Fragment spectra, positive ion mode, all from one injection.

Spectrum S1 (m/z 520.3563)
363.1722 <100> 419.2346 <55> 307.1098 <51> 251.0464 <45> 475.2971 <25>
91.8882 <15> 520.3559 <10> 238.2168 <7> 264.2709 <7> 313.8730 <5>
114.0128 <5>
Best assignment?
[M+NH4]+ of C30H47O4P; best candidate, uncertain: bis(2,4-ditert-butylphenyl) ethyl phosphate, CCOP(=O)(Oc1ccc(C(C)(C)C)cc1C(C)(C)C)Oc1ccc(C(C)(C)C)cc1C(C)(C)C. Retention 5.9 min.
Possible structures for C30H47O4P [M+NH4]+ (probability): bis(2,4-ditert-butylphenyl) ethyl phosphate, CCOP(=O)(Oc1ccc(C(C)(C)C)cc1C(C)(C)C)Oc1ccc(C(C)(C)C)cc1C(C)(C)C: 63%; other: 37%
Annotated peaks: 520.3559 = C30H51NO4P+ (precursor); 475.2971 = C28H44O4P+; 419.2346 = C24H36O4P+; 363.1722 = C20H28O4P+; 307.1098 = C16H20O4P+; 251.0464 = C12H12O4P+; 238.2168 = C15H28NO+

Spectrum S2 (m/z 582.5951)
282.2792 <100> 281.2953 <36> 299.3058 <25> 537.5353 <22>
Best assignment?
Tentatively N-[2-(hexadecanoylamino)ethyl]octadecanamide, CCCCCCCCCCCCCCCCCC(=O)NCCNC(=O)CCCCCCCCCCCCCCC or a related isomer (C36H72N2O2, [M+NH4]+). Retention 5.9 min.
Possible structures for C36H72N2O2 [M+NH4]+ (probability): N-[2-(hexadecanoylamino)ethyl]octadecanamide, CCCCCCCCCCCCCCCCCC(=O)NCCNC(=O)CCCCCCCCCCCCCCC: 65%; other: 35%
Annotated peaks: 537.5353 = C34H69N2O2+; 299.3058 = C18H39N2O+; 282.2792 = C18H36NO+; 281.2953 = C18H37N2+

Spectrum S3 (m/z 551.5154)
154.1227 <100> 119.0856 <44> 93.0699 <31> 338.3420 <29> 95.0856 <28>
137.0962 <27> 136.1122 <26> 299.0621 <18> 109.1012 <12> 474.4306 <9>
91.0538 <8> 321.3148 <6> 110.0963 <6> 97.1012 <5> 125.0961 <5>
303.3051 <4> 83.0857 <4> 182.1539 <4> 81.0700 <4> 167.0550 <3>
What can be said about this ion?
Formula candidates: C34H67N2O3+ 0.73. Top candidate: [M+H]+ of C34H66N2O3. If C34H67N2O3+: assigned ions: 474.4306 C31H56NO2+, 338.3420 C22H44NO+, 321.3148 C22H41O+, 303.3051 C22H39+, 182.1539 C11H20NO+, 154.1227 C9H16NO+, 137.0962 C9H13O+, 136.1122 C9H14N+, 125.0961 C8H13O+, 119.0856 C9H11+, 110.0963 C7H12N+, 109.1012 C8H13+, 97.1012 C7H13+, 95.0856 C7H11+, 93.0699 C7H9+, 91.0538 C7H7+, 83.0857 C6H11+. Retention 6.0 min.

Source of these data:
Mass spectrometer: Q Exactive
Study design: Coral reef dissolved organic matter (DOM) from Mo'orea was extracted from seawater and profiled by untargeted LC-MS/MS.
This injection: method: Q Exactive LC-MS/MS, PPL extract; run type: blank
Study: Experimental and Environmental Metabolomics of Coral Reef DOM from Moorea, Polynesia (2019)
